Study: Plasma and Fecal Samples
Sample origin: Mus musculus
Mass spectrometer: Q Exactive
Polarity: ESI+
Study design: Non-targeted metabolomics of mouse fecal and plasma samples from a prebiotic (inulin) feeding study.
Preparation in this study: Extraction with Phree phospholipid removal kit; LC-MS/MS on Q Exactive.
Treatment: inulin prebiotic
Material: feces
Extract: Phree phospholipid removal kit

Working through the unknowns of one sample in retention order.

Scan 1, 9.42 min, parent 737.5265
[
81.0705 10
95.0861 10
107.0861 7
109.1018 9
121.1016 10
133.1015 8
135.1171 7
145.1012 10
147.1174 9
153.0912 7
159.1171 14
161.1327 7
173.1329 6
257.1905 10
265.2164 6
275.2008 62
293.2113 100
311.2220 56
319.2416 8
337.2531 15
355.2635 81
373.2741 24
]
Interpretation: Tentative formulas, best first: C48H69N2O4+ (100% of fragment height). Low-mass fragments fit 173.1329 C13H17+, 161.1327 C12H17+, 159.1171 C12H15+, 147.1174 C11H15+, 145.1012 C11H13+, 135.1171 C10H15+, 133.1015 C10H13+, 121.1016 C9H13+, 109.1018 C8H13+, 107.0861 C8H11+, 95.0861 C7H11+, 81.0705 C6H9+.

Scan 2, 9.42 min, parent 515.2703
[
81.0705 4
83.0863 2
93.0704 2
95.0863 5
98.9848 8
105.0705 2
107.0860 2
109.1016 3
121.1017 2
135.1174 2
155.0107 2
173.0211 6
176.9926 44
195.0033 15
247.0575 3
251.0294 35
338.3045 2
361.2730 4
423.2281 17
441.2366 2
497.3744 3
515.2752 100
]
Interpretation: Low-mass fragments fit 135.1174 C10H15+, 109.1016 C8H13+, 95.0863 C7H11+, 81.0705 C6H9+.

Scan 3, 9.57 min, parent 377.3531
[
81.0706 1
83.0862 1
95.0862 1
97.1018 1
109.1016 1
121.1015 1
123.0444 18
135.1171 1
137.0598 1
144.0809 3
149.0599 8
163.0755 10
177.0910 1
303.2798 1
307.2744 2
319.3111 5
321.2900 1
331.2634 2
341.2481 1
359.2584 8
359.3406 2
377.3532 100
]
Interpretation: Low-mass fragments fit 144.0809 C10H10N+, 135.1171 C10H15+, 123.0444 C7H7O2+, 121.1015 C9H13+, 97.1018 C7H13+, 95.0862 C7H11+, 83.0862 C6H11+, 81.0706 C6H9+.

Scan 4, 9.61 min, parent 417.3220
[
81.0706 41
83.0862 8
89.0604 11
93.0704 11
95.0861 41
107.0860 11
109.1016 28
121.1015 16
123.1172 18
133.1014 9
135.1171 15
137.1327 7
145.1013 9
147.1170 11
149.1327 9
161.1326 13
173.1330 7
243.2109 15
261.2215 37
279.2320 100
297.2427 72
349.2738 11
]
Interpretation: Tentative formulas, best first: C23H45O6+ (78% of fragment height); C24H41N4O2+ (100% of fragment height). Low-mass fragments fit 173.1330 C13H17+, 161.1326 C12H17+, 149.1327 C11H17+, 147.1170 C11H15+, 145.1013 C11H13+, 137.1327 C10H17+, 135.1171 C10H15+, 133.1014 C10H13+, 123.1172 C9H15+, 121.1015 C9H13+, 109.1016 C8H13+, 107.0860 C8H11+, 95.0861 C7H11+, 93.0704 C7H9+, 89.0604 C4H9O2+, 83.0862 C6H11+, 81.0706 C6H9+.

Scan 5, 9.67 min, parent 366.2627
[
81.0705 2 <C6H9+>
83.0863 2 <C6H11+>
93.0705 2 <C7H9+>
95.0860 2 <C7H11+>
97.1016 3 <C7H13+>
107.0860 2 <C8H11+>
125.0966 3 <C8H13O+>
126.0552 3 <C6H8NO2+>
138.0549 5 <C7H8NO2+>
144.0658 4 <C6H10NO3+>
155.0106 4
168.0658 2 <C8H10NO3+>
186.0766 6 <C8H12NO4+>
203.1282 2 <C10H19O4+>
204.0871 4
236.1653 2 <C14H22NO2+>
292.2835 2
308.3131 4
334.2385 6 <C20H32NO3+ (loss of CH4O)>
348.2555 3 <C21H34NO3+ (loss of H2O)>
348.3464 13
366.2633 100 <C21H36NO4+ (precursor)>
]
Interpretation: Tentative composition C21H36NO4+. This scan alone may not settle the call.

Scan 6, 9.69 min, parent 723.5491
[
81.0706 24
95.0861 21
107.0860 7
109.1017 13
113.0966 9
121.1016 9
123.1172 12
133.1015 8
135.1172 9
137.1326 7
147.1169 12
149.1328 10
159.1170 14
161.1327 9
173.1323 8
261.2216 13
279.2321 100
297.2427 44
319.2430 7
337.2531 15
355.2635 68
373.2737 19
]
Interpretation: Tentative formulas, best first: C46H76O4P+ (100% of fragment height). Low-mass fragments fit 173.1323 C13H17+, 161.1327 C12H17+, 159.1170 C12H15+, 149.1328 C11H17+, 147.1169 C11H15+, 137.1326 C10H17+, 135.1172 C10H15+, 133.1015 C10H13+, 123.1172 C9H15+, 121.1016 C9H13+, 113.0966 C7H13O+, 109.1017 C8H13+, 107.0860 C8H11+, 95.0861 C7H11+, 81.0706 C6H9+.

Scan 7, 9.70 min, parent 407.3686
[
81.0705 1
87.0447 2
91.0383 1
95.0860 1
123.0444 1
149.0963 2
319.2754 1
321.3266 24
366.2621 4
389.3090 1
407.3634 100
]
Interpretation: Low-mass fragments fit 149.0963 C10H13O+, 123.0444 C7H7O2+, 87.0447 C4H7O2+.

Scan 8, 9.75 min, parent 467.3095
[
81.0706 3 <C6H9+>
89.0426 3
95.0862 4 <C7H11+>
105.0703 2 <C8H9+>
107.0862 2 <C8H11+>
109.1018 2 <C8H13+>
150.0916 3 <C9H12NO+>
153.0548 5 <C8H9O3+>
294.3163 2 <C20H40N+>
295.3192 11
313.3298 5
317.2450 4
330.2786 2
362.3058 5
379.2462 4 <C20H36NaO5+ (loss of C3H8N2O)>
389.3905 3
403.3202 4
403.4047 2
431.3129 3 <C22H43N2O6+ (loss of CHNa)>
449.3245 5
449.4064 7
467.3103 100 <C23H44N2NaO6+ (precursor)>
]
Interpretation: Tentative composition C23H44N2NaO6+. This ion alone may not settle the call.

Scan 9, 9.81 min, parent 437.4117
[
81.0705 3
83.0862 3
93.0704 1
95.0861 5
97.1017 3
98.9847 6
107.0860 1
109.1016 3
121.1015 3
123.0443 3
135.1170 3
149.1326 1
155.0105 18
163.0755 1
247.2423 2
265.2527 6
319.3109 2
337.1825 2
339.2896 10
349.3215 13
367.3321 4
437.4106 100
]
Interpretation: Low-mass fragments fit 149.1326 C11H17+, 135.1170 C10H15+, 123.0443 C7H7O2+, 121.1015 C9H13+, 109.1016 C8H13+, 107.0860 C8H11+, 97.1017 C7H13+, 95.0861 C7H11+, 93.0704 C7H9+, 83.0862 C6H11+, 81.0705 C6H9+.

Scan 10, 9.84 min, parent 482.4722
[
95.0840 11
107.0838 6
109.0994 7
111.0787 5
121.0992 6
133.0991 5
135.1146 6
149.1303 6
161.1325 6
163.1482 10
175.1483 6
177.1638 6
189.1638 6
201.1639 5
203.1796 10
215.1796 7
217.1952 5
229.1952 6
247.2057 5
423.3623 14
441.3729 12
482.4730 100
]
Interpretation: Low-mass fragments fit 163.1482 C12H19+, 161.1325 C12H17+.

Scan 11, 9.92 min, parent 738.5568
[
81.0705 9 <C6H9+>
93.0705 6 <C7H9+>
95.0861 12 <C7H11+>
107.0861 6 <C8H11+>
109.1016 9 <C8H13+>
121.1016 10 <C9H13+>
133.1014 6 <C10H13+>
135.1172 8 <C10H15+>
147.1171 8 <C11H15+>
161.1326 6 <C12H17+>
167.1069 7 <C10H15O2+>
215.1798 6 <C16H23+>
257.1897 8 <C18H25O+>
265.2165 8 <C17H29O2+>
275.2008 58 <C18H27O2+>
293.2113 100 <C18H29O3+>
295.2267 6 <C18H31O3+>
311.2217 84 <C18H31O4+>
329.2336 7 <C18H33O5+>
347.2437 7 <C18H35O6+>
355.2639 8 <C24H35O2+>
357.2791 63 <C24H37O2+>
]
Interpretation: Tentative composition C42H76NO9+.

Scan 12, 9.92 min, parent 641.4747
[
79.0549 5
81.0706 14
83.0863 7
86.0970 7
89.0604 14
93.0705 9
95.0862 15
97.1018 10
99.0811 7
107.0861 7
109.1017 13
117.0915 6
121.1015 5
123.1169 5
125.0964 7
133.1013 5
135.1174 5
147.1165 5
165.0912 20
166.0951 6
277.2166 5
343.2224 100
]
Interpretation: Tentative formulas, best first: C35H65N2O8+ (100% of fragment height). Under C35H65N2O8+: fragments: 343.2224 C17H31N2O5+, 277.2166 C18H29O2+, 165.0912 C10H13O2+, 147.1165 C11H15+, 135.1174 C10H15+, 133.1013 C10H13+, 125.0964 C8H13O+, 123.1169 C9H15+, 121.1015 C9H13+, 117.0915 C6H13O2+, 109.1017 C8H13+, 107.0861 C8H11+, 99.0811 C6H11O+, 97.1018 C7H13+, 95.0862 C7H11+, 93.0705 C7H9+, 86.0970 C5H12N+, 83.0863 C6H11+, 81.0706 C6H9+, 79.0549 C6H7+.

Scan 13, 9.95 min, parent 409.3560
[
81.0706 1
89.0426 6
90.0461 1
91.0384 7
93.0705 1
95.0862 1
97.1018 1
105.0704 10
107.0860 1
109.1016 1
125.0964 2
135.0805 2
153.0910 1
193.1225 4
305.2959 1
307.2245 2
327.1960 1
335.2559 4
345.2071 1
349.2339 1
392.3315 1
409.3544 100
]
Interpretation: Low-mass fragments fit 125.0964 C8H13O+, 109.1016 C8H13+, 107.0860 C8H11+, 105.0704 C8H9+, 97.1018 C7H13+, 95.0862 C7H11+, 93.0705 C7H9+, 81.0706 C6H9+.

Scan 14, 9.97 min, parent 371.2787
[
81.0706 50 <C6H9+>
83.0862 12 <C6H11+>
93.0706 15 <C7H9+>
95.0861 57 <C7H11+>
97.1017 10 <C7H13+>
107.0860 16 <C8H11+>
109.1017 40 <C8H13+>
119.0859 10 <C9H11+>
121.1015 26 <C9H13+>
123.1172 25 <C9H15+>
133.1014 11 <C10H13+>
135.1171 21 <C10H15+>
145.1014 10 <C11H13+>
147.1171 15 <C11H15+>
161.1327 15 <C12H17+>
173.1329 9 <C13H17+>
243.2110 13 <C18H27+>
251.2007 9 <C16H27O2+>
261.2216 39 <C18H29O+>
269.2115 10 <C16H29O3+>
279.2321 100 <C18H31O2+ (loss of C3H8O3)>
297.2426 59 <C18H33O3+ (loss of C3H6O2)>
]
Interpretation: A weak lead: MG 18:2;O, C21H38O5, [M+H]+.

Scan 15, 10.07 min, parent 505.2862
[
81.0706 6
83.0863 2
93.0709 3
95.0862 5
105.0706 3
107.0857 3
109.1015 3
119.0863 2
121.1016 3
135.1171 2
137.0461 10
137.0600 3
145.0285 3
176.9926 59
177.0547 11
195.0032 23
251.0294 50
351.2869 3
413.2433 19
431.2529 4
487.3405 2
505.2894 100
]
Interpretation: Low-mass fragments fit 137.0461 C5H5N4O+, 121.1016 C9H13+, 109.1015 C8H13+, 95.0862 C7H11+, 81.0706 C6H9+.
